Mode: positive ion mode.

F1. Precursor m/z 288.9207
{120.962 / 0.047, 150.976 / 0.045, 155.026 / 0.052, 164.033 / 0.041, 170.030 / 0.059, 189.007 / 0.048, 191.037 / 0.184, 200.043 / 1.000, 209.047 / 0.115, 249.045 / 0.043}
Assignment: Likely inorganic or metal-containing ion. A better scan would help confirm this. (p = 0.75). RT = 0.2 min

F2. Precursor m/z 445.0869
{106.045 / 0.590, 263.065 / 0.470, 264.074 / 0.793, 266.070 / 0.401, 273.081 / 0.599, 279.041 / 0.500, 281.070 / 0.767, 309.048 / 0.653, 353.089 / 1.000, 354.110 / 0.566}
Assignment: Likely metal adduct ion. A better scan would help confirm this. (p = 0.84). RT = 0.2 min

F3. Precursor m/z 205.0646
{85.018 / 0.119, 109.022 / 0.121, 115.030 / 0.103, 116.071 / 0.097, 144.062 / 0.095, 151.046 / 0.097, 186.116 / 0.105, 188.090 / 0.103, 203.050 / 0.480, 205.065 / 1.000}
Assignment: By mass alone: 116.071 C5H10NO2+. RT = 0.3 min

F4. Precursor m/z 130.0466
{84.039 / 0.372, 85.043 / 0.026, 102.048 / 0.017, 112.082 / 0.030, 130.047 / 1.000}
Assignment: Composition C3H9NNaO3+; not identified further. A better scan would help confirm this. RT = 0.3 min

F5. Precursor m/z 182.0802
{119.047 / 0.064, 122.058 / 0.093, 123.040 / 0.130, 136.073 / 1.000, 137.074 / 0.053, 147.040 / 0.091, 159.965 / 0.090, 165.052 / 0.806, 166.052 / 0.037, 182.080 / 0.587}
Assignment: Composition C9H12NO3+; not identified further. A better scan would help confirm this. RT = 0.4 min

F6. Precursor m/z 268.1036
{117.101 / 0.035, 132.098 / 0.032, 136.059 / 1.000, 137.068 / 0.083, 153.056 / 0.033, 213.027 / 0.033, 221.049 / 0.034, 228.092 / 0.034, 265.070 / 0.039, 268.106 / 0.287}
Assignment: Best ion formula, uncertain: C10H14N5O4+. Class: Purine nucleosides. (p = 0.66). RT = 0.4 min.
Peaks:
  268.106 C10H14N5O4+ (precursor)
  136.059 C4H10NO4+
Structure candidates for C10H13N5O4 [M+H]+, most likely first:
  Adenosine, Nc1ncnc2c1ncn2C1OC(CO)C(O)C1O (26%)
  something else (74%)

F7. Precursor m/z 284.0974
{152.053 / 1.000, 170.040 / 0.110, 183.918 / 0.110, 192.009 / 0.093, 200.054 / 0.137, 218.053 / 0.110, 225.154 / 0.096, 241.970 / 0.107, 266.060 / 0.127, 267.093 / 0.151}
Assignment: Likely formula C10H13N5O5 ([M+H]+, ion C10H14N5O5+). A better scan would help confirm this. (p = 0.77). RT = 0.4 min

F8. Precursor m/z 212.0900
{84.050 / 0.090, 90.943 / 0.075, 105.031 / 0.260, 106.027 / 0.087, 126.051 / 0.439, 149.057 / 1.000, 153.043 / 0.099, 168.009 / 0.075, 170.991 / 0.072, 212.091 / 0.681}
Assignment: Likely formula C10H10O4 ([M+NH4]+, ion C10H14NO4+). Some main peaks are unassigned, so the spectrum may be mixed. RT = 0.5 min

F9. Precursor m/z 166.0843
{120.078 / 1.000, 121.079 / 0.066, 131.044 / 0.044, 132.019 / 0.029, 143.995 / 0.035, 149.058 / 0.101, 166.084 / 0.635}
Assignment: Formula candidates: C7H13NNaO2+ 0.12. Mass differences fit NH3 to 149.058, CH2O2 to 120.078. RT = 0.7 min

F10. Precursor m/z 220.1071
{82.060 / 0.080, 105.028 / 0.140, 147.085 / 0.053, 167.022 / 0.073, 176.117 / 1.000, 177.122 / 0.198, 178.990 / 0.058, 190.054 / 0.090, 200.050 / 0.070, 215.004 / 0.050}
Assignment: Formula candidates: C11H14N3O2+ 0.11. Mass differences fit CO2 to 176.117. RT = 0.7 min

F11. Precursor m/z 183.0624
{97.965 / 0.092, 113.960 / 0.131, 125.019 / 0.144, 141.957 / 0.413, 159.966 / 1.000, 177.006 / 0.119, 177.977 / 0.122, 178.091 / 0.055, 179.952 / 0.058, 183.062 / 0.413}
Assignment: Likely inorganic or metal-containing ion. (p = 0.80). RT = 0.7 min

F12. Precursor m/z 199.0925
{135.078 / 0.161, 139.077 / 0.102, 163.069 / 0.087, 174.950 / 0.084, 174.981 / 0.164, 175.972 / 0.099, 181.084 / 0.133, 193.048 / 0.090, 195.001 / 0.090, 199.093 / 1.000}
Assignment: Best ion formula, uncertain: C8H16NaO4+. This ion alone may not settle the call. RT = 1.1 min

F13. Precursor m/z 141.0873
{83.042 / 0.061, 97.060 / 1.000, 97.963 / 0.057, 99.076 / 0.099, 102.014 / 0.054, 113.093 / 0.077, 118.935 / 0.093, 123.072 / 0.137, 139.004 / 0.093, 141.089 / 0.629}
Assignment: Best ion formula, uncertain: C6H14NaO2+. A better scan would help confirm this. Some main peaks are unassigned, so the spectrum may be mixed. RT = 1.1 min

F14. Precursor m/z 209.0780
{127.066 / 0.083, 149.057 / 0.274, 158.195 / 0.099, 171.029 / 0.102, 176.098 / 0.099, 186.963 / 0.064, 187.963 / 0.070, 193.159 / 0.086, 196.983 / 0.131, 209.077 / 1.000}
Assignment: Best ion formula, uncertain: C9H14NaO4+. A better scan would help confirm this. RT = 1.2 min

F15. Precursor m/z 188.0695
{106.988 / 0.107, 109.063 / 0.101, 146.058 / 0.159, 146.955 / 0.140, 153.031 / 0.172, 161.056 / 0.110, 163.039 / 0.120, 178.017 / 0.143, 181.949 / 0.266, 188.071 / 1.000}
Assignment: Composition C11H10NO2+; not identified further. A better scan would help confirm this. RT = 1.3 min

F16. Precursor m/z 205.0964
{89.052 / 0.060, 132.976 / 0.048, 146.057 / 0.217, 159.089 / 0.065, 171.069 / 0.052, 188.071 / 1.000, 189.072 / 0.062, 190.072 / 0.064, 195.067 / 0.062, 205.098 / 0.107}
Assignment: [M+H]+ of C11H12N2O2, probably Tryptophan, NC(Cc1c[nH]c2ccccc12)C(=O)O. Class: Indoles and derivatives. A better scan would help confirm this. (p = 0.72). RT = 1.3 min.
Peaks:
  205.098 C11H13N2O2+ (precursor)
  188.071 C11H10NO2+ loss of NH3
Structure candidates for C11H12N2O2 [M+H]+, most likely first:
  Tryptophan, NC(Cc1c[nH]c2ccccc12)C(=O)O (72%)
  something else (28%)

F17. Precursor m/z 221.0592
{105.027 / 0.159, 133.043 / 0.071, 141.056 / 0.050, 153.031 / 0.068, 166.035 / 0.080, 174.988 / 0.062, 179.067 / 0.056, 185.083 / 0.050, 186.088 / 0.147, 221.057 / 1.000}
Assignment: Composition C10H10ClN4+; not identified further. A better scan would help confirm this. RT = 1.4 min

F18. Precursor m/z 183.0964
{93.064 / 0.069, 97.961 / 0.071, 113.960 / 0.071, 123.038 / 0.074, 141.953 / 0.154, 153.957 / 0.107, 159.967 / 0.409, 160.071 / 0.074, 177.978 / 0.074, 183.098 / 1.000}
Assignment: Likely inorganic or metal-containing ion. A better scan would help confirm this. (p = 0.74). RT = 1.4 min

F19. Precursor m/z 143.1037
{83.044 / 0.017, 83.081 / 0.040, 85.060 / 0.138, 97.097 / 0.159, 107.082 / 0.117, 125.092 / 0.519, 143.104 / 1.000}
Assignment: Best ion formula, uncertain: C6H16NaO2+. This ion alone may not settle the call. (p = 0.83). RT = 1.5 min.
Peaks:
  143.104 C6H16NaO2+ (precursor)
  125.092 C6H14NaO+ loss of H2O

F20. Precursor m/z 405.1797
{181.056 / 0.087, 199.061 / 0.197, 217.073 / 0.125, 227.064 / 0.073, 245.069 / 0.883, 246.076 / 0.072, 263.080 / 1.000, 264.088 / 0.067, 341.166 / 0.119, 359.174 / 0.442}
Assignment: Best ion formula, uncertain: C24H25N2O4+. A better scan would help confirm this. (p = 0.76). RT = 1.5 min.
Peaks:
  359.174 C23H23N2O2+ loss of CH2O2
  341.166 C23H21N2O+ loss of CH2O2 + H2O
  263.080 C16H11N2O2+
  246.076 C13H12NO4+
  245.069 C16H9N2O+
  217.073 C15H9N2+

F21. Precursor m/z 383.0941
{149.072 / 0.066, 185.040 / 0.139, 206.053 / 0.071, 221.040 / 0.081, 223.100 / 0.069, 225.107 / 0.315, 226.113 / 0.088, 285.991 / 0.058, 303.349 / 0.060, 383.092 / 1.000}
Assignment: Best ion formula, uncertain: C15H20NaO10+. A better scan would help confirm this. RT = 1.8 min

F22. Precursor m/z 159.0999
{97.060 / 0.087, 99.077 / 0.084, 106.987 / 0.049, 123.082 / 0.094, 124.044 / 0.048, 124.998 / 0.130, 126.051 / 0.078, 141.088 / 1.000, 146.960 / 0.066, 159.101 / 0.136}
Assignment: Composition C8H15O3+; not identified further. A better scan would help confirm this. RT = 1.8 min

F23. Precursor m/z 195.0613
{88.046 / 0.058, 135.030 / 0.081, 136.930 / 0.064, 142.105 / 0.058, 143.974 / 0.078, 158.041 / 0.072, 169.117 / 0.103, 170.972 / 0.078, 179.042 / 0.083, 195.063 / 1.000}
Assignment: Best ion formula, uncertain: C8H12NaO4+. A better scan would help confirm this. RT = 1.9 min

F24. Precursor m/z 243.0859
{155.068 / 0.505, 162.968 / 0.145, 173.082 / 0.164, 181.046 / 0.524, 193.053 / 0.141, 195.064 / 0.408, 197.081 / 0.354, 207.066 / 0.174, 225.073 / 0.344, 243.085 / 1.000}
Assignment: Best ion formula, uncertain: C11H15O6+. RT = 1.9 min

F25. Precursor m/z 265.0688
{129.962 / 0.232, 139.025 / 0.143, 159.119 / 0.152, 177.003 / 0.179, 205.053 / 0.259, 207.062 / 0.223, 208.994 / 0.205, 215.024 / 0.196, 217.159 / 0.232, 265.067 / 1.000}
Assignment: Best ion formula, uncertain: C11H14NaO6+. This ion alone may not settle the call. RT = 1.9 min

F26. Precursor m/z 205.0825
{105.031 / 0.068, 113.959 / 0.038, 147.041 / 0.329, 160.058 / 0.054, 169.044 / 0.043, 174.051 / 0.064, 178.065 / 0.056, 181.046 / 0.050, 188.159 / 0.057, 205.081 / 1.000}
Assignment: Best ion formula, uncertain: C10H14NaO3+. A better scan would help confirm this. RT = 2.0 min

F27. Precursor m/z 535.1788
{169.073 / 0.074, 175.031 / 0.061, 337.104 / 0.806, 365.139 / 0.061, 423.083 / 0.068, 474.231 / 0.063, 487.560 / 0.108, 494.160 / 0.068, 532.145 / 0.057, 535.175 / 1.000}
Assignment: Best ion formula, uncertain: C25H26F3N4O6+. A better scan would help confirm this. (p = 0.80). RT = 2.0 min

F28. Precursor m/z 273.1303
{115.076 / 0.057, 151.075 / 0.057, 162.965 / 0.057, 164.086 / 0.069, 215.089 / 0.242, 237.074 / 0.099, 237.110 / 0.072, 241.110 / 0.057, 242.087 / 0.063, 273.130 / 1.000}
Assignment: Mass differences fit CH5N to 242.087, 2 H2O to 237.110. RT = 2.0 min

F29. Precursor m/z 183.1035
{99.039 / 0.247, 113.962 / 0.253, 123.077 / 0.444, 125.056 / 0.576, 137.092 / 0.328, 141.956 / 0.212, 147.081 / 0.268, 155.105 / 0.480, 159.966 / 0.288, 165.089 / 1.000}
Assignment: Composition C10H15O3+; not identified further. A better scan would help confirm this. RT = 2.1 min

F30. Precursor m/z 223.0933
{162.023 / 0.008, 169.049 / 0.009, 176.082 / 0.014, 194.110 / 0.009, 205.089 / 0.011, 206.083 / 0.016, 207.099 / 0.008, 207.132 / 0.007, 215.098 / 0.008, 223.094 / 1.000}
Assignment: Composition C10H16NaO4+; not identified further. A better scan would help confirm this. RT = 2.1 min

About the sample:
Sample origin: Homo sapiens
MS platform: maXis
Material: skin
Clinical group: healthy
Dataset: DrugMetabolism
Keywords: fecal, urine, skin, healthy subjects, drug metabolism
